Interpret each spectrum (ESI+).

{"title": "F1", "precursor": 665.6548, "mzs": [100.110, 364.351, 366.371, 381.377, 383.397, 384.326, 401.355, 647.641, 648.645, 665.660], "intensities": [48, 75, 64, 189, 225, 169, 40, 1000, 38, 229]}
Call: Ion C42H85N2O3+, likely [M+H]+ of C42H84N2O3; structure open. A better scan would help confirm this. Eluted at 9.9 min.
Candidates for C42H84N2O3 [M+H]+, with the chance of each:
- CCCCCCCCCCCCCCCCCC(=O)NCCCCCCNC(=O)CCCCCCCCCCC(O)CCCCCC (in silico) (0.08)
- CCCCCCCCCCCCCCCCCC(=O)NCCCCCCNC(=O)CC(O)CCCCCCCCCCCCCCC (in silico) (0.04)
- other (0.88)
Peak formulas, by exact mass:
- 366.371 C24H48NO+
- 383.397 C24H51N2O+
- 647.641 C42H83N2O2+ loss of H2O
- 665.660 C42H85N2O3+ precursor

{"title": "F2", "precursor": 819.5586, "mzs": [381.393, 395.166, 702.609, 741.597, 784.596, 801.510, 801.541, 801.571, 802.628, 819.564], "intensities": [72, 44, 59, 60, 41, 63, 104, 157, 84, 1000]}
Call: Best ion formula, uncertain: C47H79O11+. Another ion of the same compound would help confirm this. Eluted at 10.0 min.

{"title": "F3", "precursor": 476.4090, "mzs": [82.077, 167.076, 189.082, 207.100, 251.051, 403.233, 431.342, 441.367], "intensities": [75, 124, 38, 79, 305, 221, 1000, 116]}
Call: Best ion formula, uncertain: C30H54NO3+. Eluted at 10.1 min.

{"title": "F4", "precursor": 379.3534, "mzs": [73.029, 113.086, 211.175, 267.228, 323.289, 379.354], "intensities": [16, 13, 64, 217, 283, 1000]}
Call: Best ion formula, uncertain: C21H43N6+. A better scan would help confirm this. Eluted at 9.9 min.

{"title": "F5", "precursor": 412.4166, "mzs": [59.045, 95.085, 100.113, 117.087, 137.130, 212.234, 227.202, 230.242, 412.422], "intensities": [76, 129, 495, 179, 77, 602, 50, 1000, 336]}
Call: Small ions: 100.113 C6H14N+, 95.085 C7H11+. Eluted at 10.1 min.

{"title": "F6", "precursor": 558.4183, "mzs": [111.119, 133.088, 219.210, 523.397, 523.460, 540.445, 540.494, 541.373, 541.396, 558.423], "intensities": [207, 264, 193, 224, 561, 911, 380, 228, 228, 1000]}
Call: Unassigned. Eluted at 10.0 min.

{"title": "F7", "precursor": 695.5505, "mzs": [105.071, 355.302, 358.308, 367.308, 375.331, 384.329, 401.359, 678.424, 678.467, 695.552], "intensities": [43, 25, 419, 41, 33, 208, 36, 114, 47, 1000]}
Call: Ion C42H76KN2O3+, likely [M+K]+ of C42H76N2O3; structure open. Another ion of the same compound would help confirm this. Eluted at 10.1 min.
Peak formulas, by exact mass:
- 105.071 C8H9+
- 355.302 C25H39O+
- 358.308 C24H40NO+
- 384.329 C26H42NO+
- 695.552 C42H76KN2O3+ precursor

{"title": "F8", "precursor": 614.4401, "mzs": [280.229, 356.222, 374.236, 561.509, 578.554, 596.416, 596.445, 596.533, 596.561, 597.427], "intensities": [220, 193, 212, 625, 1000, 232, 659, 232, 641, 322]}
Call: Composition C32H65NNaO6S+; not identified further. Another ion of the same compound would help confirm this. Much of the strong signal is not assigned to this ion. Eluted at 10.0 min.

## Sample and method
Source given for the study: unidentified soil organisms
Mass spectrometer: TripleTOF 5600
Method: positive mode, TripleTOF 5600
Material: soil
Project: Nitrogen deposition soil samples
Repository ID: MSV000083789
